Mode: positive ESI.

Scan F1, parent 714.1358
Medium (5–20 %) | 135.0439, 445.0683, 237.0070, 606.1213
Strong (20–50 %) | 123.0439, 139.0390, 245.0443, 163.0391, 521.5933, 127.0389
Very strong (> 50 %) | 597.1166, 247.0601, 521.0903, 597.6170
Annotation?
Fragments with one fitting formula: 139.0390 C7H7O3+, 127.0389 C6H7O3+, 123.0439 C7H7O2+.

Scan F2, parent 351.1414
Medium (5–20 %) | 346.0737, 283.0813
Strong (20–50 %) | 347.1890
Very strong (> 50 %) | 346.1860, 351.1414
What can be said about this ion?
Tentative composition C16H24NaO7+. Much of the strong signal is not assigned to this ion.

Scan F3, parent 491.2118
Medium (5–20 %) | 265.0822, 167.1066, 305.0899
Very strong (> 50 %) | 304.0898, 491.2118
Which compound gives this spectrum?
Tentative composition C22H35O12+. A better scan would help confirm this. Much of the strong signal is not assigned to this ion.

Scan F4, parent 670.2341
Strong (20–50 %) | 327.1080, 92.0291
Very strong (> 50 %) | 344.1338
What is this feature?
Tentative composition C30H40NO16+.
Fragment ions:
  344.1338: C15H22NO8+
  327.1080: C15H19O8+

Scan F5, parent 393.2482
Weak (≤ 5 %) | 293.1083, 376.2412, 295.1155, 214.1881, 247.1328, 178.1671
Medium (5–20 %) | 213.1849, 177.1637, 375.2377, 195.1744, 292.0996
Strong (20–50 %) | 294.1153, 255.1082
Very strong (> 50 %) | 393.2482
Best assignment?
Ion C19H37O8+, likely [M+H]+ of C19H36O8; structure open. A better scan would help confirm this.
Fragment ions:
  393.2482: precursor
  375.2377: C19H35O7+ (loss of H2O)
  255.1082: C9H19O8+
  213.1849: C13H25O2+
  195.1744: C13H23O+
  177.1637: C13H21+

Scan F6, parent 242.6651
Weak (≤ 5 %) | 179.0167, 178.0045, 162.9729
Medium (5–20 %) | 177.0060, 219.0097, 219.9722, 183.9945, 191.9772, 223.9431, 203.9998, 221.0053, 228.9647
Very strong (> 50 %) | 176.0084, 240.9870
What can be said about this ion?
Reads as inorganic or metal-containing ion. A better scan would help confirm this.

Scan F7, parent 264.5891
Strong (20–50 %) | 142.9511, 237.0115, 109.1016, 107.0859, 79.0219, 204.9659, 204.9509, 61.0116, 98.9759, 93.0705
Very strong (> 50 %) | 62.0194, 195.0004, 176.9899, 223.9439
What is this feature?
Not annotated.

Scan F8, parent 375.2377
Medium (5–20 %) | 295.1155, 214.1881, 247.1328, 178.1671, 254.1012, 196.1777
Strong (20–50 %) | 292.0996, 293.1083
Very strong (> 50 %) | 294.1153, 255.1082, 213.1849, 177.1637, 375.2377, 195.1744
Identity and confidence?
Ion C19H35O7+, likely [M+H]+ of C19H34O7; structure open. Much of the strong signal is not assigned to this ion.

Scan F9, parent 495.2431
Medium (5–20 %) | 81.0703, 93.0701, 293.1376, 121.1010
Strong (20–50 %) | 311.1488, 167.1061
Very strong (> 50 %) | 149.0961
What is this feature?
Ion C22H39O12+, likely [M+H]+ of C22H38O12; structure open.
Fragment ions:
  167.1061: C10H15O2+
  149.0961: C10H13O+
  121.1010: C9H13+
  93.0701: C7H9+
  81.0703: C6H9+

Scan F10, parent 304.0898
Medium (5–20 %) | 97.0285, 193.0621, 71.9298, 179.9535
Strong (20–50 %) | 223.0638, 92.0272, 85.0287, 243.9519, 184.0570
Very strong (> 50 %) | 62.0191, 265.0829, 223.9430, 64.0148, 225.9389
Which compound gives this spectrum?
Fragments with one fitting formula: 97.0285 C5H5O2+, 85.0287 C4H5O2+.

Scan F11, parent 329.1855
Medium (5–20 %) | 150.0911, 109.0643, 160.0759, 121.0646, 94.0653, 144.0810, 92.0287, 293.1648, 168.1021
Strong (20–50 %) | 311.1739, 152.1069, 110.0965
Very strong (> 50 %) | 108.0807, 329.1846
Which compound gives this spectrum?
Ion C19H25N2O3+, likely [M+H]+ of C19H24N2O3; structure open.
Fragment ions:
  329.1846: precursor
  293.1648: C19H21N2O+ (loss of 2 H2O)
  168.1021: C9H14NO2+
  160.0759: C10H10NO+
  152.1069: C9H14NO+
  150.0911: C9H12NO+
  144.0810: C10H10N+
  121.0646: C8H9O+
  110.0965: C7H12N+
  109.0643: C7H9O+
  108.0807: C7H10N+
  94.0653: C6H8N+

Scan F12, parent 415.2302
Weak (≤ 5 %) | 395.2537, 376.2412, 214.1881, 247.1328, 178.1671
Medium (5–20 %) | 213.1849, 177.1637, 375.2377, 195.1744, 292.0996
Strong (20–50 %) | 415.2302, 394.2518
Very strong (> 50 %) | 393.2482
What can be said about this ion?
The ion is C19H36NaO8+. This ion alone may not settle the call. Much of the strong signal is not assigned to this ion.

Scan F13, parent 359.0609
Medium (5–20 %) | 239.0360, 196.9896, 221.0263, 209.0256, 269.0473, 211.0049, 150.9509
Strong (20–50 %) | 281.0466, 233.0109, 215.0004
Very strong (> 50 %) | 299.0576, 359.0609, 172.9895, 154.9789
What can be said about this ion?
Likely iron adduct ion: FeC14H23O5S+.

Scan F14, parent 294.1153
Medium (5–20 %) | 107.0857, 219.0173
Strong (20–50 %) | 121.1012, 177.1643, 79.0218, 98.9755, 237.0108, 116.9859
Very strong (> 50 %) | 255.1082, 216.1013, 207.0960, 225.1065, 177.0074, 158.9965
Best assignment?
Fragments with one fitting formula: 121.1012 C9H13+, 107.0857 C8H11+.

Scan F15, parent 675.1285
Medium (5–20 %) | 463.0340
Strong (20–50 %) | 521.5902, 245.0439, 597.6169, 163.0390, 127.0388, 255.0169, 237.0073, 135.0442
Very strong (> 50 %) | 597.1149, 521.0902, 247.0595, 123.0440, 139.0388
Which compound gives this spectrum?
Fragments with one fitting formula: 139.0388 C7H7O3+, 127.0388 C6H7O3+, 123.0440 C7H7O2+.

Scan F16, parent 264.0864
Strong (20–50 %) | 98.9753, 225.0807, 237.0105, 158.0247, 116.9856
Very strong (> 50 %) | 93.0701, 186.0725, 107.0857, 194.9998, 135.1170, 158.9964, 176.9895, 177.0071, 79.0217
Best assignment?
Fragments with one fitting formula: 107.0857 C8H11+, 93.0701 C7H9+.

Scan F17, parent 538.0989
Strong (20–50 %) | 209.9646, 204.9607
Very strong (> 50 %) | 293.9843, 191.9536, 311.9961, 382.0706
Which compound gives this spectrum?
Reads as inorganic or metal-containing ion.

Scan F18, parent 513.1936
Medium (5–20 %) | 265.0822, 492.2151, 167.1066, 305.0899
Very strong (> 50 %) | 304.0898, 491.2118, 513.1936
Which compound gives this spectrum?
The ion is C22H34NaO12+. This ion alone may not settle the call.

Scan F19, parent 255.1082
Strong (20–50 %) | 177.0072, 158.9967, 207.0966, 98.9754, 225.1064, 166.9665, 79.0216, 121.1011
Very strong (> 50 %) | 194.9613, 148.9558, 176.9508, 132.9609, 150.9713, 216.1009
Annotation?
Not annotated.

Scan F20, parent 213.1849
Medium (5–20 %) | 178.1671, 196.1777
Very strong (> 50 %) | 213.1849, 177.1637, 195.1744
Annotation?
Ion C13H25O2+, likely [M+H]+ of C13H24O2; structure open.
Fragment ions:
  213.1849: precursor
  195.1744: C13H23O+ (loss of H2O)
  177.1637: C13H21+ (loss of 2 H2O)
Ranked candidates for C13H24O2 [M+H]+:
  delta-Tridecalactone, CCCCCCCCC1CCCC(=O)O1, p=0.06
  8-hexyloxocan-2-one, CCCCCCC1CCCCCC(=O)O1, p=0.05
  5-nonyloxolan-2-one, CCCCCCCCCC1CCC(=O)O1, p=0.04
  6-hexyl-5,5-dimethyloxan-2-one, CCCCCCC1OC(=O)CCC1(C)C, p=0.03
  not listed, p=0.82

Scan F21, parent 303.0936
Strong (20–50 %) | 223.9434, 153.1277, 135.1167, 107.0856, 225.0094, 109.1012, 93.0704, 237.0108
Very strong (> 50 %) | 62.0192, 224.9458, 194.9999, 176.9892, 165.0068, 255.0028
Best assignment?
Fragments with one fitting formula: 109.1012 C8H13+, 107.0856 C8H11+.

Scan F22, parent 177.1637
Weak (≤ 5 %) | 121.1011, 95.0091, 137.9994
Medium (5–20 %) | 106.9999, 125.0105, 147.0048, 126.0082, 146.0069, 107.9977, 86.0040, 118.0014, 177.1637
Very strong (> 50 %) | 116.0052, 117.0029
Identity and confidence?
The ion is C13H21+. May be an in-source fragment. Much of the strong signal is not assigned to this ion.

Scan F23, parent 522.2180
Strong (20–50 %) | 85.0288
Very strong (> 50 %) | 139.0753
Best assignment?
Ion C22H36NO13+, likely [M+NH4]+ of C22H32O13; structure open. A better scan would help confirm this.
Fragment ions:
  139.0753: C8H11O2+
  85.0288: C4H5O2+

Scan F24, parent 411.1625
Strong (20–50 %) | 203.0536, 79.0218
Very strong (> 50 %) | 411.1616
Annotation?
The ion is C18H28NaO9+. A better scan would help confirm this.

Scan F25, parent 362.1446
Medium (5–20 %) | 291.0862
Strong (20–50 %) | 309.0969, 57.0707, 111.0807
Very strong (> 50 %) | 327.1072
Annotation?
Ion C15H24NO9+, likely [M+NH4]+ of C15H20O9; structure open.
Fragment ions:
  327.1072: C15H19O8+ (loss of H2O + NH3)
  309.0969: C15H17O7+ (loss of 2 H2O + NH3)
  291.0862: C15H15O6+ (loss of H9NO3)
  111.0807: C7H11O+
  57.0707: C4H9+

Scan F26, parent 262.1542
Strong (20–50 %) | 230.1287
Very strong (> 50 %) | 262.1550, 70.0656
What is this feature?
Ion C14H20N3O2+, likely [M+H]+ of C14H19N3O2; structure open. A better scan would help confirm this.
Fragment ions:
  262.1550: precursor
  230.1287: C13H16N3O+ (loss of CH4O)
  70.0656: C4H8N+

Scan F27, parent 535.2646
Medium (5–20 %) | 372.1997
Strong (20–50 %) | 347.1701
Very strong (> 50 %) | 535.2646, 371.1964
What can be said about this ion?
Tentative composition C27H39N2O9+.
Fragment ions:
  535.2646: precursor
  371.1964: C21H27N2O4+
  347.1701: C16H27O8+

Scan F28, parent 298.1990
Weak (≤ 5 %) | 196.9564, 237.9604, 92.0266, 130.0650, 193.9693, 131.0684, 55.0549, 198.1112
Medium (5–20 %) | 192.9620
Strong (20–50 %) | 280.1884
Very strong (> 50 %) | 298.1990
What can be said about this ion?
The ion is C19H25N2O+. The selected precursor is its M+1 isotope peak.

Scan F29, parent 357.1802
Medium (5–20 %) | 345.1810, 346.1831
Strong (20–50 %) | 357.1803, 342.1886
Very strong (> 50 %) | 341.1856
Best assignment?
Tentative composition C20H25N2O4+. A better scan would help confirm this.
